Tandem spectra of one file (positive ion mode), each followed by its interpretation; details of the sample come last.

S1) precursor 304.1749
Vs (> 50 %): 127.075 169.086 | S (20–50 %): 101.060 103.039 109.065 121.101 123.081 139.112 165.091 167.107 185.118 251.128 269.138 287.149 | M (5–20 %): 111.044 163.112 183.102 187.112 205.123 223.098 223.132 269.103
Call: Low-mass fragments fit 163.112 C11H15O+, 139.112 C9H15O+, 127.075 C7H11O2+, 123.081 C8H11O+, 121.101 C9H13+, 111.044 C6H7O2+, 109.065 C7H9O+, 103.039 C4H7O3+, 101.060 C5H9O2+. RT 4.0 min.

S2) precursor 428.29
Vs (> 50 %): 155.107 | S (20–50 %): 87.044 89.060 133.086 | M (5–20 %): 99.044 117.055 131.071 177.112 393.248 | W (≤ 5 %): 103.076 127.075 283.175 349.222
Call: Low-mass fragments fit 155.107 C9H15O2+, 133.086 C6H13O3+, 117.055 C5H9O3+, 99.044 C5H7O2+, 89.060 C4H9O2+, 87.044 C4H7O2+. Possible markers: 133.086 (polyethylene glycol unit), 89.060 (polyethylene glycol unit). RT 5.9 min.

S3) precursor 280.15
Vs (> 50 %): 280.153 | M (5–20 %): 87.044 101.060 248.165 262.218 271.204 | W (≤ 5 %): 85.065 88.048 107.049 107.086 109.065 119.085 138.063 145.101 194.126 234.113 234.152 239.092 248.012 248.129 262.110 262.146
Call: Low-mass fragments fit 101.060 C5H9O2+, 87.044 C4H7O2+, 85.065 C5H9O+. RT 5.4 min.

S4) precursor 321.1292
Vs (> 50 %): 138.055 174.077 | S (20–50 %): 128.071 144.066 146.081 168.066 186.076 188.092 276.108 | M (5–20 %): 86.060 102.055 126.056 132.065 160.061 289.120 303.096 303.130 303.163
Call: Low-mass fragments fit 168.066 C8H10NO3+, 146.081 C6H12NO3+, 144.066 C6H10NO3+, 138.055 C7H8NO2+, 132.065 C5H10NO3+, 128.071 C6H10NO2+, 126.056 C6H8NO2+, 102.055 C4H8NO2+, 86.060 C4H8NO+. RT 0.7 min.

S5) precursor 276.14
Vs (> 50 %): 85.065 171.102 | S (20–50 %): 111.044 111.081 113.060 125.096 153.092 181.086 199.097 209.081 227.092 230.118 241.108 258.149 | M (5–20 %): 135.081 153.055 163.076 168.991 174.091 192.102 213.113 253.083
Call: Low-mass fragments fit 153.092 C9H13O2+, 125.096 C8H13O+, 113.060 C6H9O2+, 111.081 C7H11O+, 85.065 C5H9O+. RT 5.4 min.

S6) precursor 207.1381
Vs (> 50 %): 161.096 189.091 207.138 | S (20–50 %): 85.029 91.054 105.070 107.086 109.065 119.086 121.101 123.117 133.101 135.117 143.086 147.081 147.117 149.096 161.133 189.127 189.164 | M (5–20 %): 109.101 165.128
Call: Low-mass fragments fit 165.128 C11H17O+, 161.133 C12H17+, 149.096 C10H13O+, 147.117 C11H15+, 135.117 C10H15+, 133.101 C10H13+, 123.117 C9H15+, 121.101 C9H13+, 119.086 C9H11+, 109.101 C8H13+, 109.065 C7H9O+, 107.086 C8H11+, 105.070 C8H9+, 91.054 C7H7+, 85.029 C4H5O2+. Possible markers: 91.054 (benzyl or tropylium). RT 7.5 min.

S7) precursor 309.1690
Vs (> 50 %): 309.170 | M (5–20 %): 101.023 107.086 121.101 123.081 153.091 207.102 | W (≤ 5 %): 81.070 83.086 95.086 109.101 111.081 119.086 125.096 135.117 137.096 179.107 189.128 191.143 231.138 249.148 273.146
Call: Low-mass fragments fit 137.096 C9H13O+, 135.117 C10H15+, 125.096 C8H13O+, 123.081 C8H11O+, 121.101 C9H13+, 119.086 C9H11+, 111.081 C7H11O+, 109.101 C8H13+, 107.086 C8H11+, 101.023 C4H5O3+, 95.086 C7H11+, 83.086 C6H11+, 81.070 C6H9+. RT 9.3 min.

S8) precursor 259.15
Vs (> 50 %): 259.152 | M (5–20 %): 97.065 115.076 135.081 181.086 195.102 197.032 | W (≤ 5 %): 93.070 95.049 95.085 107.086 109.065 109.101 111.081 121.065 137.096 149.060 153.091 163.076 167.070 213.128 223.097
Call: Low-mass fragments fit 109.101 C8H13+, 107.086 C8H11+, 95.085 C7H11+, 93.070 C7H9+. RT 4.0 min.

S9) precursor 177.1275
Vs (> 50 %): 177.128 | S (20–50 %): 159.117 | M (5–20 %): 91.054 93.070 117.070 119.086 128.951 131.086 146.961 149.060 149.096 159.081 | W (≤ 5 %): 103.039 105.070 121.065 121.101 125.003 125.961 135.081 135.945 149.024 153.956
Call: Low-mass fragments fit 159.117 C12H15+, 149.096 C10H13O+, 135.081 C9H11O+, 131.086 C10H11+, 121.101 C9H13+, 121.065 C8H9O+, 119.086 C9H11+, 117.070 C9H9+, 105.070 C8H9+, 93.070 C7H9+, 91.054 C7H7+. Possible markers: 91.054 (benzyl or tropylium). RT 5.4 min.

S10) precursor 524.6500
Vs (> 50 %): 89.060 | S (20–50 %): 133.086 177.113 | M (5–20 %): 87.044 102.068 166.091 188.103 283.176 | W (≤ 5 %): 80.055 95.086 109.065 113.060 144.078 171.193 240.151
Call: Low-mass fragments fit 133.086 C6H13O3+, 89.060 C4H9O2+, 87.044 C4H7O2+. Possible markers: 133.086 (polyethylene glycol unit), 89.060 (polyethylene glycol unit). RT 6.3 min.

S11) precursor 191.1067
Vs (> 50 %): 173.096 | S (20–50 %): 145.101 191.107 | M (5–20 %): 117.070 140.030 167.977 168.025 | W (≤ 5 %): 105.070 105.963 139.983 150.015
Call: Low-mass fragments fit 145.101 C11H13+, 117.070 C9H9+. RT 8.8 min.

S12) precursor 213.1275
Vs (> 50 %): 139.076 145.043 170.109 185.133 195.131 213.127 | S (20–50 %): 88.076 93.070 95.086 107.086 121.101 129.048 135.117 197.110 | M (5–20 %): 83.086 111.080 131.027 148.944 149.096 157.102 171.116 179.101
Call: Low-mass fragments fit 171.116 C13H15+, 157.102 C12H13+, 135.117 C10H15+, 121.101 C9H13+, 107.086 C8H11+, 95.086 C7H11+, 93.070 C7H9+. RT 9.3 min.

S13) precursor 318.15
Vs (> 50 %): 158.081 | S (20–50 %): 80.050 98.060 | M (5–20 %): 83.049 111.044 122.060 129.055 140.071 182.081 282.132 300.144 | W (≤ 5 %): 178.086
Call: Low-mass fragments fit 158.081 C7H12NO3+, 140.071 C7H10NO2+, 129.055 C6H9O3+, 122.060 C7H8NO+, 111.044 C6H7O2+, 98.060 C5H8NO+, 83.049 C5H7O+, 80.050 C5H6N+. RT 2.1 min.

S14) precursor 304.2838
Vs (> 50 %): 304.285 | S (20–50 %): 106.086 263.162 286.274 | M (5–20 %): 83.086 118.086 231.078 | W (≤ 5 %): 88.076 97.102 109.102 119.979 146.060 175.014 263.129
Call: Low-mass fragments fit 118.086 C5H12NO2+, 106.086 C4H12NO2+, 97.102 C7H13+, 88.076 C4H10NO+, 83.086 C6H11+. RT 7.7 min.

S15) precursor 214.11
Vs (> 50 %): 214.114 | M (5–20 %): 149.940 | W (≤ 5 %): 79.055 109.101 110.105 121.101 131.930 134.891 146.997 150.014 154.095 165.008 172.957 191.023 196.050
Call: Low-mass fragments fit 121.101 C9H13+, 109.101 C8H13+. RT 6.9 min.

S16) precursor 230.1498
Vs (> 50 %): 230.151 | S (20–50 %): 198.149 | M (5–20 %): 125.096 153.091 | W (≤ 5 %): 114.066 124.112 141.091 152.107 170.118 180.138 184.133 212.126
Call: Low-mass fragments fit 170.118 C9H16NO2+, 152.107 C9H14NO+, 125.096 C8H13O+, 124.112 C8H14N+, 114.066 C4H8N3O+. RT 2.8 min.

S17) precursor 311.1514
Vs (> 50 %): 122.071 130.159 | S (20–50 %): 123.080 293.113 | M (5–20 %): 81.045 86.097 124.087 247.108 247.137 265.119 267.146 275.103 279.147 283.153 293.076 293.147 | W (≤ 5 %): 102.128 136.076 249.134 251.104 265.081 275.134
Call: Low-mass fragments fit 130.159 C8H20N+, 124.087 C6H10N3+, 122.071 C6H8N3+, 86.097 C5H12N+, 81.045 C4H5N2+. RT 0.6 min.

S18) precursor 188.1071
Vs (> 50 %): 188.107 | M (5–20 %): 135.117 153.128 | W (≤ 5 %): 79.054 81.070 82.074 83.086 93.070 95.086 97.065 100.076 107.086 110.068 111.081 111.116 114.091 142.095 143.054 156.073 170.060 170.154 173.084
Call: Low-mass fragments fit 111.116 C8H15+, 107.086 C8H11+, 95.086 C7H11+, 93.070 C7H9+, 81.070 C6H9+, 79.054 C6H7+. RT 5.0 min.

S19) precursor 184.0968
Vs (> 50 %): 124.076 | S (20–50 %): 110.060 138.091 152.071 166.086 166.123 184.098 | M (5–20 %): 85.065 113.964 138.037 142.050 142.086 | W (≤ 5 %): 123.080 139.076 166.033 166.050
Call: Low-mass fragments fit 152.071 C8H10NO2+, 142.086 C7H12NO2+, 142.050 C6H8NO3+, 138.091 C8H12NO+, 124.076 C7H10NO+, 110.060 C6H8NO+, 85.065 C5H9O+. RT 4.0 min.

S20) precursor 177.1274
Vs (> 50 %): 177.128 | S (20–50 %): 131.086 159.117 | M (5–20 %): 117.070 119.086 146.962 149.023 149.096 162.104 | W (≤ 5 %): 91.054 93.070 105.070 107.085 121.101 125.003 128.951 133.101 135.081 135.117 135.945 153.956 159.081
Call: Low-mass fragments fit 159.117 C12H15+, 149.096 C10H13O+, 135.117 C10H15+, 135.081 C9H11O+, 133.101 C10H13+, 131.086 C10H11+, 121.101 C9H13+, 119.086 C9H11+, 117.070 C9H9+, 107.085 C8H11+, 105.070 C8H9+, 93.070 C7H9+, 91.054 C7H7+. Possible markers: 91.054 (benzyl or tropylium). RT 7.3 min.

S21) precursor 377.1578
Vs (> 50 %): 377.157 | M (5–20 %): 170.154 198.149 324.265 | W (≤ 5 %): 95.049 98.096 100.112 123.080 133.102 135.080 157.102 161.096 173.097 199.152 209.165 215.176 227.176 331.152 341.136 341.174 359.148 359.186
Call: Low-mass fragments fit 170.154 C10H20NO+, 133.102 C10H13+, 100.112 C6H14N+, 98.096 C6H12N+, 95.049 C6H7O+. RT 6.6 min.

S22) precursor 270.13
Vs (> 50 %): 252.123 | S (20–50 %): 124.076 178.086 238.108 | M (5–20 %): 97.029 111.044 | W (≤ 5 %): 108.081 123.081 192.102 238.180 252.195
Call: Not annotated. RT 4.1 min.

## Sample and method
Species: Pseudo-nitzschia multiseries
Instrument: Q-Exactive
Sample: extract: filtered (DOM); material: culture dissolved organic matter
Study: Pseudonitzschia Metabolomes
